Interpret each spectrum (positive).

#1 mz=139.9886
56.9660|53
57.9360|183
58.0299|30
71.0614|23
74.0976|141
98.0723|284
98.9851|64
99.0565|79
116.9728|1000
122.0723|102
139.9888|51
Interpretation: Reads as inorganic or metal-containing ion. This scan alone may not settle the call. (p = 0.76). RT = 4.8 min

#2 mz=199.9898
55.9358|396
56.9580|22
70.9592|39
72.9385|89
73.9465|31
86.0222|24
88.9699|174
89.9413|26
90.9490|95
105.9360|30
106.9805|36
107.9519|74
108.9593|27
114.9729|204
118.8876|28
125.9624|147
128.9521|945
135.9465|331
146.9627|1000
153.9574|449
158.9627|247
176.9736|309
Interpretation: Reads as inorganic or metal-containing ion. (p = 0.80). RT = 4.9 min

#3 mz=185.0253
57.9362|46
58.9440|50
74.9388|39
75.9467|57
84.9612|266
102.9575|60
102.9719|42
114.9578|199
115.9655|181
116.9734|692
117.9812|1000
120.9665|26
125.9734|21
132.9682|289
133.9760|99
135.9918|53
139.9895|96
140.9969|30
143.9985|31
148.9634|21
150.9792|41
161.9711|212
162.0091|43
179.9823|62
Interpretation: Reads as inorganic or metal-containing ion. (p = 0.80). RT = 5.0 min

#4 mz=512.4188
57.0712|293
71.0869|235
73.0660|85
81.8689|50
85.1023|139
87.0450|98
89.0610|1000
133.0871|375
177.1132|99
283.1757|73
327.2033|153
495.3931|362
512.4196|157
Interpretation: [M+NH4]+ of C26H54O8; a weak lead is Dodecylheptaglycol, CCCCCCCCCCCCOCCOCCOCCOCCOCCOCCOCCO or something close to it. Likely class: Organooxygen compounds. (p = 0.63). RT = 5.0 min.
Candidates for C26H54O8 [M+NH4]+, with the chance of each: Dodecylheptaglycol, CCCCCCCCCCCCOCCOCCOCCOCCOCCOCCOCCO: 0.63; something else: 0.37
Assigned peaks: 512.4196: C26H58NO8+ precursor; 495.3931: C26H55O8+ (loss of NH3); 327.2033: C14H31O8+; 283.1757: C12H27O7+; 177.1132: C8H17O4+; 133.0871: C6H13O3+; 89.0610: C4H9O2+; 87.0450: C4H7O2+; 85.1023: C6H13+; 73.0660: C4H9O+; 71.0869: C5H11+; 57.0712: C4H9+

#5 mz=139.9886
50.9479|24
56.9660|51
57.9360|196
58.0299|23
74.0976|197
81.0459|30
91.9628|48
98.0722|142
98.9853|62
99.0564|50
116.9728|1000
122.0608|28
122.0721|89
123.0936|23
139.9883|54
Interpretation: Reads as inorganic or metal-containing ion. This scan alone may not settle the call. (p = 0.70). RT = 4.7 min

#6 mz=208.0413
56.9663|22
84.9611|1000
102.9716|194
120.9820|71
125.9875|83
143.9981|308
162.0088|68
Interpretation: Reads as inorganic or metal-containing ion. (p = 0.80). RT = 5.1 min

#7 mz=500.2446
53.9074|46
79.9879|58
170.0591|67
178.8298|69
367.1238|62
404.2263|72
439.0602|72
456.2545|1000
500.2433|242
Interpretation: Losses from the precursor: CO2 to 456.2545. Tentative formulas, best first: C31H34NO5+ (score 0.30, explains 64%). RT = 5.0 min

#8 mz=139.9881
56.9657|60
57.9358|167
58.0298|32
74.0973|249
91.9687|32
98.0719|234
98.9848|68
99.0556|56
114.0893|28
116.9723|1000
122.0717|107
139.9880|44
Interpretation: Reads as inorganic or metal-containing ion. This scan alone may not settle the call. (p = 0.68). RT = 4.6 min

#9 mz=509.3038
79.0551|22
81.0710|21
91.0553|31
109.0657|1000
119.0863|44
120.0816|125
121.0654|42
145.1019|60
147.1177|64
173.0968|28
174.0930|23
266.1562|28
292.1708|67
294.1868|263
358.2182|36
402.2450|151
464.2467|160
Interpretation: Losses from the precursor: C2H7N to 464.2467. By mass alone: 147.1177 C11H15+, 145.1019 C11H13+, 120.0816 C8H10N+, 109.0657 C7H9O+. Tentative formulas, best first: C27H45N2O5S+ (score 0.11, explains 100%). RT = 4.7 min

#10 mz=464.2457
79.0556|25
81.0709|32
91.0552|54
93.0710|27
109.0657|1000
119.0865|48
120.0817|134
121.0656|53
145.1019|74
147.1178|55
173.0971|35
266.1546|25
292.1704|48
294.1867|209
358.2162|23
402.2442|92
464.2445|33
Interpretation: Tentative composition C28H34NO5+. Another ion of the same compound would help confirm this. (p = 0.86). RT = 4.7 min.
Assigned peaks: 464.2445: C28H34NO5+ precursor; 402.2442: C27H32NO2+ (loss of CH2O3); 294.1867: C20H24NO+; 292.1704: C20H22NO+; 147.1178: C11H15+; 145.1019: C11H13+; 121.0656: C8H9O+; 120.0817: C8H10N+; 119.0865: C9H11+; 109.0657: C7H9O+; 91.0552: C7H7+

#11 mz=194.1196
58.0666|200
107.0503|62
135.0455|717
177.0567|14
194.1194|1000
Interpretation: Tentatively (4-carboxyphenyl)methyl-trimethylazanium, C[N+](C)(C)Cc1ccc(C(=O)O)cc1 (C11H16NO2, [M]+). (p = 0.58). RT = 5.0 min.
Candidates for C11H16NO2 [M]+, with the chance of each: (4-carboxyphenyl)methyl-trimethylazanium, C[N+](C)(C)Cc1ccc(C(=O)O)cc1: 0.58; (3-carboxyphenyl)methyl-trimethylazanium, C[N+](C)(C)Cc1cccc(C(=O)O)c1: 0.06; something else: 0.36
Assigned peaks: 194.1194: C11H16NO2+ precursor; 135.0455: C8H7O2+ (loss of C3H9N); 107.0503: C7H7O+ (loss of C4H9NO)

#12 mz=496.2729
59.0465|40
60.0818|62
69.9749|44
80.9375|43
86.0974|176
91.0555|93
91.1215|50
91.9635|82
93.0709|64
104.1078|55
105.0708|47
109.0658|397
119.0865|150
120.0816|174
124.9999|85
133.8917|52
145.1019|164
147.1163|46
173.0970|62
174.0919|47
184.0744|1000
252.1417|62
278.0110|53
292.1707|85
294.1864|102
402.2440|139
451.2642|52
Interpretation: By mass alone: 145.1019 C11H13+, 120.0816 C8H10N+, 119.0865 C9H11+, 109.0658 C7H9O+, 104.1078 C5H14NO+, 93.0709 C7H9+, 91.0555 C7H7+, 86.0974 C5H12N+, 60.0818 C3H10N+. Commonly read as 120.0816 (phenylalanine immonium), though other structures fit. RT = 4.7 min

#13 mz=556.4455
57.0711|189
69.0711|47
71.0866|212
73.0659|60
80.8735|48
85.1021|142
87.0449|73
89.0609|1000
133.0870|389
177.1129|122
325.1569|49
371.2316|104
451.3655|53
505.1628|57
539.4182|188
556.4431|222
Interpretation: [M+NH4]+ of C28H58O9; probably Octaethylene glycol monododecyl ether, CCCCCCCCCCCCOCCOCCOCCOCCOCCOCCOCCOCCO or a near isomer. Likely class: Organooxygen compounds. (p = 0.73). RT = 5.0 min.
Candidates for C28H58O9 [M+NH4]+, with the chance of each: Octaethylene glycol monododecyl ether, CCCCCCCCCCCCOCCOCCOCCOCCOCCOCCOCCOCCO: 0.73; something else: 0.27
Assigned peaks: 556.4431: C28H62NO9+ precursor; 539.4182: C28H59O9+ (loss of NH3); 451.3655: C24H51O7+; 177.1129: C8H17O4+; 133.0870: C6H13O3+; 89.0609: C4H9O2+; 87.0449: C4H7O2+; 85.1021: C6H13+; 73.0659: C4H9O+; 71.0866: C5H11+; 69.0711: C5H9+; 57.0711: C4H9+

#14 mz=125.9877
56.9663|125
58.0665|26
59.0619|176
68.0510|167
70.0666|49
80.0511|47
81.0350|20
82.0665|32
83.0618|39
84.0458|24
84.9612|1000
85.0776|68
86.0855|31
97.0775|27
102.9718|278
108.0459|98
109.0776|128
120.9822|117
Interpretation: Likely iron adduct ion: FeC3H6N2+. (p = 0.97). RT = 5.1 min

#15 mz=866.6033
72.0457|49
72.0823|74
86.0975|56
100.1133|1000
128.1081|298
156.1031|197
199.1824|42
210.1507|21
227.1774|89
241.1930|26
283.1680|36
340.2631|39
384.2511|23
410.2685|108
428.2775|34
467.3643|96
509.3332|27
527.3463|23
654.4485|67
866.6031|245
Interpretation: By mass alone: 156.1031 C8H14NO2+, 128.1081 C7H14NO+, 100.1133 C6H14N+, 86.0975 C5H12N+. RT = 5.0 min

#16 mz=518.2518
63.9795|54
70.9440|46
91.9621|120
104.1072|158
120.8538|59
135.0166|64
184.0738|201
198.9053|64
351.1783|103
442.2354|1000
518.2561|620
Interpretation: Tentative composition C29H37NNaO6+. Another ion of the same compound would help confirm this. (p = 0.90). RT = 4.5 min.
Assigned peaks: 518.2561: C29H37NNaO6+ precursor; 442.2354: C27H33NNaO3+ (loss of C2H4O3); 351.1783: C17H28NaO6+; 184.0738: C10H11NNaO+; 104.1072: C5H14NO+

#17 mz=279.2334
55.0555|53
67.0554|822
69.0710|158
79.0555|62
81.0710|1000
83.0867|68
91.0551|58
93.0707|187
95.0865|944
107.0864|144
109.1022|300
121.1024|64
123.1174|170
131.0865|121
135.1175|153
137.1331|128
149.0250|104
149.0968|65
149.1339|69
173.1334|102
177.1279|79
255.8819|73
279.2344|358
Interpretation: Probably FA 18:3, C18H30O2, as [M+H]+. (p = 0.79). RT = 4.6 min.
Assigned peaks: 279.2344: C18H31O2+ precursor; 177.1279: C12H17O+; 149.1339: C11H17+; 149.0968: C10H13O+; 137.1331: C10H17+; 135.1175: C10H15+; 131.0865: C10H11+; 123.1174: C9H15+; 121.1024: C9H13+; 109.1022: C8H13+; 107.0864: C8H11+; 95.0865: C7H11+; 93.0707: C7H9+; 91.0551: C7H7+; 83.0867: C6H11+; 81.0710: C6H9+; 79.0555: C6H7+; 69.0710: C5H9+; 67.0554: C5H7+; 55.0555: C4H7+

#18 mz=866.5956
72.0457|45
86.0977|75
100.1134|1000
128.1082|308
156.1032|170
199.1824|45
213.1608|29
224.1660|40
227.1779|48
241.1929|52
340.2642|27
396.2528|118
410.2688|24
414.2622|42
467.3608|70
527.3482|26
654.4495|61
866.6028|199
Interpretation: By mass alone: 156.1032 C8H14NO2+, 128.1082 C7H14NO+, 100.1134 C6H14N+, 86.0977 C5H12N+. RT = 5.1 min

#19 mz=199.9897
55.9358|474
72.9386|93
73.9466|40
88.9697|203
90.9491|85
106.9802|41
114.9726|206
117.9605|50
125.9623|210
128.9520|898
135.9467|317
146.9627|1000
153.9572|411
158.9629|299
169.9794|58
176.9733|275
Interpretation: Reads as inorganic or metal-containing ion. (p = 0.80). RT = 5.1 min

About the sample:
Organism or sample type: Solanum tuberosum
Mass spectrometer: Orbitrap
Extract: methanol with 1% acetic acid
Material: tuber skin (periderm)
Accession: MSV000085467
